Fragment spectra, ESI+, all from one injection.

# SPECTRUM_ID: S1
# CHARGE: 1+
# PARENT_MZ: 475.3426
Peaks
81.0701(24.61) "C6H9+"|95.0857(25.93) "C7H11+"|109.1014(15.56) "C8H13+"|135.1167(15.99) "C10H15+"|139.0242(21.62)|152.0318(53.61)
165.0912(100.00) "C10H13O2+"|177.1639(17.71) "C13H21+"|201.0066(21.84)|205.1224(17.50) "C13H17O2+"
$$$$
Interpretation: Best ion formula, uncertain: C29H47O5+. Eluted at 319 s.

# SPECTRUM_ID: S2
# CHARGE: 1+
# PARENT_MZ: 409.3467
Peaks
81.0701(49.63) "C6H9+"|95.0856(100.00) "C7H11+"|107.0856(52.69) "C8H11+"|109.1013(82.08) "C8H13+"|119.0857(48.54) "C9H11+"|121.1012(56.15)
175.1483(48.88) "C13H19+"|177.1638(48.24) "C13H21+"|215.1799(46.29) "C16H23+"|409.3468(78.08) "precursor"
$$$$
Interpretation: Composition C29H45O+; not identified further. This scan alone may not settle the call. Eluted at 319 s.

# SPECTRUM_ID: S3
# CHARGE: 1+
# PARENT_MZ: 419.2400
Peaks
81.0700(19.96) "C6H9+"|83.0855(12.84) "C6H11+"|93.0700(10.23) "C7H9+"|95.0855(30.57) "C7H11+"|97.1010(11.92) "C7H13+"|107.0857(11.79) "C8H11+"
109.1012(18.26) "C8H13+"|123.1172(11.30) "C9H15+"|197.0809(100.00) "C10H13O4+"|198.0840(11.57)
$$$$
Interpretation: Ion C24H35O6+, likely [M+H]+ of C24H34O6; structure open. Likely class: Prenol lipids. Eluted at 319 s.

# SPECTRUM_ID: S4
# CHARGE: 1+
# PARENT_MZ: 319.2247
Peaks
69.0702(1.14) "C5H9+"|81.0701(2.89) "C6H9+"|95.0856(2.70) "C7H11+"|97.1011(0.94) "C7H13+"|109.1014(2.48) "C8H13+"|113.9635(1.03)
121.1010(1.15)|139.9882(1.29)|161.1324(1.01) "C12H17+"|319.2246(100.00) "precursor"
$$$$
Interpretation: Best ion formula, uncertain: C20H31O3+. This scan alone may not settle the call. Eluted at 321 s.

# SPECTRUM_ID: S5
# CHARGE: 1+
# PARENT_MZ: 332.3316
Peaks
57.0704(2.23) "C4H9+"|58.0657(17.25) "C3H8N+"|81.0700(3.46) "C6H9+"|91.0543(46.12) "C7H7+"|92.0576(3.24)|95.0856(4.04) "C7H11+"
119.0856(5.68) "C9H11+"|240.2686(25.05) "C16H34N+ loss of C7H8"|241.2721(4.54)|332.3311(100.00) "precursor"
$$$$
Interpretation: [M]+ of C23H42N; probably Benzyl-dimethyl-tetradecylammonium, CCCCCCCCCCCCCC[N+](C)(C)Cc1ccccc1 or a near isomer. Likely class: Benzene and substituted derivatives. Eluted at 321 s.
Possible structures for C23H42N [M]+ (probability): 79% Benzyl-dimethyl-tetradecylammonium, CCCCCCCCCCCCCC[N+](C)(C)Cc1ccccc1; 21% none of these

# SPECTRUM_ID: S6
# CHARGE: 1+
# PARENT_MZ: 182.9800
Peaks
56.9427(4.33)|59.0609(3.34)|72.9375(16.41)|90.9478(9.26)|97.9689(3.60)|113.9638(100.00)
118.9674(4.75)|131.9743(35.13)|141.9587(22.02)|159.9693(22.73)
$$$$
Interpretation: Likely inorganic or metal-containing ion. Eluted at 321 s.

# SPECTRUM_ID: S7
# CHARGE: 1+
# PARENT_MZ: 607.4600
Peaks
57.0341(13.15) "C3H5O+"|59.0497(100.00) "C3H7O+"|67.0547(11.67) "C5H7+"|81.0701(17.00) "C6H9+"|95.0858(18.81) "C7H11+"|99.0806(11.12) "C6H11O+"
117.0909(19.17) "C6H13O2+"|131.0703(14.12) "C6H11O3+"|311.2186(34.06)|319.2243(12.99)
$$$$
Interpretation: Best ion formula, uncertain: C36H63O7+. Another ion of the same compound would help confirm this. Eluted at 321 s.

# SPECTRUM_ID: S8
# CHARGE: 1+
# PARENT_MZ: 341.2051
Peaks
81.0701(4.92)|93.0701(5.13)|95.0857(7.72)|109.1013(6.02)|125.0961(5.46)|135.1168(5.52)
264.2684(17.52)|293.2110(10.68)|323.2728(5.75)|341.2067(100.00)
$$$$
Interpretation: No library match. No formula scored well. By mass alone: 135.1168 C10H15+, 109.1013 C8H13+, 95.0857 C7H11+, 93.0701 C7H9+, 81.0701 C6H9+. Eluted at 322 s.

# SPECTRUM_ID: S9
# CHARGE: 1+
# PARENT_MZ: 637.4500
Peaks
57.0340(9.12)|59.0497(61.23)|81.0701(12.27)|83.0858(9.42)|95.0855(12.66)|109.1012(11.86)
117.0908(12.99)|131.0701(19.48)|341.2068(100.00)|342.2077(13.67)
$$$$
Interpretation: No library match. No formula scored well. By mass alone: 109.1012 C8H13+, 95.0855 C7H11+, 83.0858 C6H11+, 81.0701 C6H9+, 59.0497 C3H7O+, 57.0340 C3H5O+. Eluted at 322 s.

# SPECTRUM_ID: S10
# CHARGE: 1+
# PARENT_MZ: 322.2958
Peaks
57.0704(23.39) "C4H9+"|71.0859(23.84) "C5H11+"|85.1014(16.53) "C6H13+"|89.0599(100.00)|95.0858(6.98) "C7H11+"|107.0704(7.10) "C4H11O3+"
133.0860(19.38)|151.0967(88.62) "C6H15O4+"|152.1005(7.12)|305.2705(8.45) "C17H37O4+ loss of NH3"
$$$$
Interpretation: [M+NH4]+ of C17H36O4; probably 2-[2-(2-undecoxyethoxy)ethoxy]ethanol, CCCCCCCCCCCOCCOCCOCCO or a near isomer. Likely class: Organooxygen compounds. Eluted at 323 s.
Possible structures for C17H36O4 [M+NH4]+ (probability): 71% 2-[2-(2-undecoxyethoxy)ethoxy]ethanol, CCCCCCCCCCCOCCOCCOCCO; 29% none of these

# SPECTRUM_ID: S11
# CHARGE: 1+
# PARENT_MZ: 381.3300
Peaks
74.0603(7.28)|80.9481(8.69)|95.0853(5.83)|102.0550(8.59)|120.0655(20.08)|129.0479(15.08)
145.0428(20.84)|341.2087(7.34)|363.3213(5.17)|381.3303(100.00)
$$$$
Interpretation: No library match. No formula scored well. Losses from the precursor: H2O to 363.3213. By mass alone: 120.0655 C4H10NO3+, 102.0550 C4H8NO2+, 95.0853 C7H11+, 74.0603 C3H8NO+. Eluted at 323 s.

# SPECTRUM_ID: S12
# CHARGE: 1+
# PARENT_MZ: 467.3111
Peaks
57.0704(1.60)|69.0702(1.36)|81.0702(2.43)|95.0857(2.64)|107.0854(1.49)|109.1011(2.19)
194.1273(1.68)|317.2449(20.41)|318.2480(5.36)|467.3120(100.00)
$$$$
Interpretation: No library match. Tentative formulas, best first: C25H43N2O6+ 0.33. By mass alone: 109.1011 C8H13+, 107.0854 C8H11+, 95.0857 C7H11+, 81.0702 C6H9+, 69.0702 C5H9+, 57.0704 C4H9+. Eluted at 324 s.

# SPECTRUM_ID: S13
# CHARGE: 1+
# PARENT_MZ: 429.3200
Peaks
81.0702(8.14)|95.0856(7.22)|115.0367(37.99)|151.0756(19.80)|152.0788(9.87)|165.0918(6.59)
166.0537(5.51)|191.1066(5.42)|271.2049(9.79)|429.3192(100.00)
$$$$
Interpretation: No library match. No formula scored well. By mass alone: 95.0856 C7H11+, 81.0702 C6H9+. Eluted at 324 s.

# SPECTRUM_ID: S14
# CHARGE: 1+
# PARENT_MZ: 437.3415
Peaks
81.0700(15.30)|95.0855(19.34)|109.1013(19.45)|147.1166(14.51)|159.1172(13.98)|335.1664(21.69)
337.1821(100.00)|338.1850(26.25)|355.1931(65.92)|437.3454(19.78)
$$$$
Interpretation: Composition C30H45O2+; not identified further. Some main peaks are unassigned, so the spectrum may be mixed. Eluted at 325 s.

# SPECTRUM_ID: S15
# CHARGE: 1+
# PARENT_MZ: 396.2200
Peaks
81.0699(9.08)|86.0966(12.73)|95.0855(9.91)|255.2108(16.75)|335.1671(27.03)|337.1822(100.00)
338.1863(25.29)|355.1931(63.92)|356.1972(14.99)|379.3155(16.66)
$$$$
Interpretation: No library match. Tentative formulas, best first: C21H34NO4S+ 0.70. The first would be C21H33NO4S as [M+H]+. If C21H34NO4S+: fragment formulas: 355.1931 C19H31O4S+, 337.1822 C19H29O3S+, 335.1671 C19H27O3S+, 255.2108 C19H27+, 95.0855 C7H11+, 86.0966 C5H12N+, 81.0699 C6H9+. Eluted at 325 s.

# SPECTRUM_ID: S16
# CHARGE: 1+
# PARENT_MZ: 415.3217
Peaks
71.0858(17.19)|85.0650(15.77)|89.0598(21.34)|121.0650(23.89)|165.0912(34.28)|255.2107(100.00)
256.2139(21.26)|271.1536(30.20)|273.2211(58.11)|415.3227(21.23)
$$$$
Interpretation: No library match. No formula scored well. By mass alone: 89.0598 C4H9O2+, 71.0858 C5H11+. Possible markers: 89.0598 (polyethylene glycol unit). Eluted at 326 s.

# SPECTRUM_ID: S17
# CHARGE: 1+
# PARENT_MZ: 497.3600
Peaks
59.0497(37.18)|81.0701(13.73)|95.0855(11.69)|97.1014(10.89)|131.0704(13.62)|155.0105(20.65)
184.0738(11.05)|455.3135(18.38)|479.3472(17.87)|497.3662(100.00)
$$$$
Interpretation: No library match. No formula scored well. Losses from the precursor: C3H6 to 455.3135. By mass alone: 97.1014 C7H13+, 95.0855 C7H11+, 81.0701 C6H9+, 59.0497 C3H7O+. Eluted at 326 s.

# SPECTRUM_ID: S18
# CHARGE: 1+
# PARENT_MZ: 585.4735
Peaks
59.0497(56.84) "C3H7O+"|67.0546(30.18) "C5H7+"|81.0701(60.35) "C6H9+"|95.0856(55.86) "C7H11+"|109.1014(45.39) "C8H13+"|121.1012(28.25)
123.1167(25.15) "C9H15+"|261.2219(26.32) "C18H29O+"|279.2316(100.00) "C18H31O2+"|297.2421(47.19) "C18H33O3+"
$$$$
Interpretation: Best ion formula, uncertain: C34H65O7+. Eluted at 326 s.

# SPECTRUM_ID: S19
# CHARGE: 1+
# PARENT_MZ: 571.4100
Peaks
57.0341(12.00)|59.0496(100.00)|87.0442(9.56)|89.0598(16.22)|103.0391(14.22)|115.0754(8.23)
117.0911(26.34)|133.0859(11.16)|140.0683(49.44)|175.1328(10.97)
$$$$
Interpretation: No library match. No formula scored well. By mass alone: 103.0391 C4H7O3+, 89.0598 C4H9O2+, 87.0442 C4H7O2+, 59.0496 C3H7O+, 57.0341 C3H5O+. Possible markers: 89.0598 (polyethylene glycol unit). Eluted at 327 s.

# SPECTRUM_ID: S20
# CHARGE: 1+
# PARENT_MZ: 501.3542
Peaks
95.0856(18.04) "C7H11+"|109.1013(12.46) "C8H13+"|121.1013(9.82)|135.1169(10.89) "C10H15+"|149.1326(8.04) "C11H17+"|163.1484(13.26) "C12H19+"
203.1795(12.17) "C15H23+"|423.3627(13.31) "C28H48NaO+ loss of CH2O4"|441.3730(10.43)|501.3552(100.00) "precursor"
$$$$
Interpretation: Best ion formula, uncertain: C29H50NaO5+. Eluted at 327 s.

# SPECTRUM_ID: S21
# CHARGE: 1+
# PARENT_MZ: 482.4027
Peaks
95.0856(100.00) "C7H11+"|107.0855(44.97) "C8H11+"|109.1012(76.51) "C8H13+"|121.1012(47.95)|135.1168(49.68) "C10H15+"|149.1326(52.44) "C11H17+"
163.1483(64.79) "C12H19+"|203.1796(61.82) "C15H23+"|423.3625(74.80)|441.3727(52.34)
$$$$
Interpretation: Composition C25H56NO7+; not identified further. Likely class: Organooxygen compounds. This scan alone may not settle the call. Eluted at 329 s.

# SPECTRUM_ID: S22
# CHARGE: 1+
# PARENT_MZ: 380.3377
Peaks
57.0704(26.17) "C4H9+"|71.0859(24.37) "C5H11+"|85.1014(14.01) "C6H13+"|89.0599(100.00)|107.0704(8.31) "C4H11O3+"|133.0860(42.65)
145.0429(6.76)|177.1123(11.08)|195.1228(48.46) "C8H19O5+"|363.3119(23.57) "C20H43O5+ loss of NH3"
$$$$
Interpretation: [M+NH4]+ of C20H42O5; probably 3,6,9,12-Tetraoxatetracosan-1-ol, CCCCCCCCCCCCOCCOCCOCCOCCO or a near isomer. Likely class: Organooxygen compounds. Eluted at 329 s.
Possible structures for C20H42O5 [M+NH4]+ (probability): 79% 3,6,9,12-Tetraoxatetracosan-1-ol, CCCCCCCCCCCCOCCOCCOCCOCCO; 5% 2-[2-[2-[2-(5-methylundecoxy)ethoxy]ethoxy]ethoxy]ethanol, CCCCCCC(C)CCCCOCCOCCOCCOCCO; 16% none of these

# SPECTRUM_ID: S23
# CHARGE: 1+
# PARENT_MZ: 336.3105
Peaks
57.0704(25.76) "C4H9+"|71.0859(25.39) "C5H11+"|85.1014(16.94) "C6H13+"|89.0598(100.00)|90.0630(3.60)|107.0703(4.52) "C4H11O3+"
133.0860(20.74)|151.0966(72.75) "C6H15O4+"|152.1001(5.91)|319.2841(11.73) "C18H39O4+ loss of NH3"
$$$$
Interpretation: [M+NH4]+ of C18H38O4; probably Triethylene Glycol Monododecyl Ether, CCCCCCCCCCCCOCCOCCOCCO or a near isomer. Likely class: Organooxygen compounds. Eluted at 330 s.
Possible structures for C18H38O4 [M+NH4]+ (probability): 79% Triethylene Glycol Monododecyl Ether, CCCCCCCCCCCCOCCOCCOCCO; 3% 2-[2-[2-(10-methylundecoxy)ethoxy]ethoxy]ethanol, CC(C)CCCCCCCCCOCCOCCOCCO; 18% none of these

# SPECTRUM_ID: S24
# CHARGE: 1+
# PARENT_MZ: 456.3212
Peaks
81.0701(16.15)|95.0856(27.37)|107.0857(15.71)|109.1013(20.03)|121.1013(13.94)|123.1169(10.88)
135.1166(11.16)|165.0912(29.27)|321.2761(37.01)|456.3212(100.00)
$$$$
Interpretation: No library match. Tentative formulas, best first: C27H42N3O3+ 0.21. By mass alone: 135.1166 C10H15+, 123.1169 C9H15+, 109.1013 C8H13+, 107.0857 C8H11+, 95.0856 C7H11+, 81.0701 C6H9+. Eluted at 330 s.

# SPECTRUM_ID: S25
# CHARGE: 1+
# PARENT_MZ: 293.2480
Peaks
57.0704(19.64) "C4H9+"|67.0547(32.35) "C5H7+"|69.0703(30.64) "C5H9+"|81.0701(64.55) "C6H9+"|83.0858(22.29) "C6H11+"|95.0856(100.00) "C7H11+"
109.1013(38.94) "C8H13+"|121.1012(19.18)|123.1169(20.64) "C9H15+"|149.1327(22.22) "C11H17+"
$$$$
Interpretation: A weak lead: FA 18:3 methyl ester, C19H32O2, [M+H]+. Eluted at 330 s.

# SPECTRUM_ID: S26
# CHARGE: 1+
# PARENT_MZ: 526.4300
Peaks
57.0704(29.52) "C4H9+"|71.0859(32.28) "C5H11+"|73.0287(31.59) "C3H5O2+"|85.1013(22.86) "C6H13+"|88.0394(9.19)|89.0598(100.00)
133.0860(61.96)|177.1122(18.95)|327.2012(17.88) "C14H31O8+"|341.3052(14.62)
$$$$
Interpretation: Tentatively CCCCCCCCCCCCCOCCOCCOCCOCCOCCOCCOCCO or a related isomer (C27H56O8, [M+NH4]+). Likely class: Organooxygen compounds. Eluted at 330 s.
Possible structures for C27H56O8 [M+NH4]+ (probability): 68% CCCCCCCCCCCCCOCCOCCOCCOCCOCCOCCOCCO; 4% CC(C)CCCCCCCCCCOCCOCCOCCOCCOCCOCCOCCO; 28% none of these

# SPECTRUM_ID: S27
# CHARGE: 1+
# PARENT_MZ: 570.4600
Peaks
57.0704(29.79) "C4H9+"|59.0497(6.09) "C3H7O+"|71.0859(28.32) "C5H11+"|73.0288(32.50) "C3H5O2+"|73.0652(5.69) "C4H9O+"|85.1014(19.41) "C6H13+"
89.0598(100.00) "C4H9O2+"|133.0860(66.36) "C6H13O3+"|177.1123(18.33) "C8H17O4+"|371.2277(9.19) "C16H35O9+"
$$$$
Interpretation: Tentatively CCCCCCCCCCCCCOCCOCCOCCOCCOCCOCCOCCOCCO or a related isomer (C29H60O9, [M+NH4]+). Likely class: Organooxygen compounds. Eluted at 330 s.
Possible structures for C29H60O9 [M+NH4]+ (probability): 53% CCCCCCCCCCCCCOCCOCCOCCOCCOCCOCCOCCOCCO; 5% CC(C)CCCCCCCCCCOCCOCCOCCOCCOCCOCCOCCOCCO; 4% CCCCCCCCCCCC(C)OCCOCCOCCOCCOCCOCCOCCOCCO; 38% none of these

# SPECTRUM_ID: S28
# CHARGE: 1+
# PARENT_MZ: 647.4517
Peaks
57.0341(24.13) "C3H5O+"|59.0497(100.00) "C3H7O+"|81.0700(8.86) "C6H9+"|95.0857(19.13) "C7H11+"|98.9843(9.99)|107.0855(8.78) "C8H11+"
117.0907(25.49) "C6H13O2+"|207.0050(9.41)|351.2157(8.51) "C20H31O5+"|647.4467(69.34) "precursor"
$$$$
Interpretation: Best ion formula, uncertain: C38H63O8+. Eluted at 331 s.

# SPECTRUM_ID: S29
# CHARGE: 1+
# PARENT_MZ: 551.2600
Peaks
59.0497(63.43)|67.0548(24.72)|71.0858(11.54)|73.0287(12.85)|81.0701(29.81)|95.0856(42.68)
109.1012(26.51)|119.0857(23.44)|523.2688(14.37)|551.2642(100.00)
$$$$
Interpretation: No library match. No formula scored well. By mass alone: 119.0857 C9H11+, 109.1012 C8H13+, 95.0856 C7H11+, 81.0701 C6H9+, 73.0287 C3H5O2+, 71.0858 C5H11+, 67.0548 C5H7+, 59.0497 C3H7O+. Eluted at 331 s.

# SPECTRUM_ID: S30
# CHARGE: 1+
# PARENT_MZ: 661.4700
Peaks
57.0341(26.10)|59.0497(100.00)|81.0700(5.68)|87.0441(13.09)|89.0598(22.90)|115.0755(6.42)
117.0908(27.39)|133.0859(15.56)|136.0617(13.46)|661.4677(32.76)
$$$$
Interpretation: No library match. No formula scored well. By mass alone: 89.0598 C4H9O2+, 87.0441 C4H7O2+, 81.0700 C6H9+, 59.0497 C3H7O+, 57.0341 C3H5O+. Possible markers: 89.0598 (polyethylene glycol unit). Eluted at 331 s.

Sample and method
Organism: Mus musculus
Instrument: Q Exactive
Preparation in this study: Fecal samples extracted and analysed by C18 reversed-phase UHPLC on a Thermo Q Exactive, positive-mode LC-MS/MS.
Study design: Fecal metabolomics of mice subjected to sleep disruption compared with undisturbed controls. Mice on regular chow or high-fat diet were sampled before sleep disruption and 2 and 4 days after it began.
Sample metadata: time: day 2 of sleep disruption; method: C18 RP UHPLC, Q Exactive, positive mode; latitude and longitude as deposited: 42.06 N, 87.67 W; medium: regular chow diet; strain: C57BL/6N; material: feces; treatment: control (no sleep disruption)
Project: ONR MouseStudy
Keywords: Sleep Disruption
Accession: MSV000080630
